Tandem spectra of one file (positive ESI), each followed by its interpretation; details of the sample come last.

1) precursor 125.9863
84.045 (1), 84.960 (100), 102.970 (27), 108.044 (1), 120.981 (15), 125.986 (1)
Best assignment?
Reads as calcium adduct ion (CaC3H4NO2+). Observed at 102 s.

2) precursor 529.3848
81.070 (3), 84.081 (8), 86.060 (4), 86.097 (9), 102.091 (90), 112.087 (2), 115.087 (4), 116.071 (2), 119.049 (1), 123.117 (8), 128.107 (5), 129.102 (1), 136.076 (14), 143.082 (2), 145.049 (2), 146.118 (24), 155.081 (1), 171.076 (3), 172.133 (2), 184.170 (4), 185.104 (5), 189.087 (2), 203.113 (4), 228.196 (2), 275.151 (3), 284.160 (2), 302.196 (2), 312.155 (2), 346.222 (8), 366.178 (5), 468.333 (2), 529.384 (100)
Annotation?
C28H53N2O7+; most likely C28H52N2O7 as [M+H]+. No structure assigned. A better scan would help confirm this. Observed at 103 s.

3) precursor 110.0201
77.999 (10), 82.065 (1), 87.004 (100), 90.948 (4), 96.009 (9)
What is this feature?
Reads as magnesium adduct ion (MgC2H4N3O+). A better scan would help confirm this. Observed at 104 s.

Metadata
Source: Homo sapiens
Mass spectrometer: Q Exactive
Study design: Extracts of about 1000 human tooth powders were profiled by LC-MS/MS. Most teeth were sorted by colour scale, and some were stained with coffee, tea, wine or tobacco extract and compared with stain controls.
Method: C18 reverse phase, ESI positive, Q Exactive
Clinical group: no disease reported
Material: tooth powder
Extract: methanol-water (1:1)
Title: phase2 1000 teeth
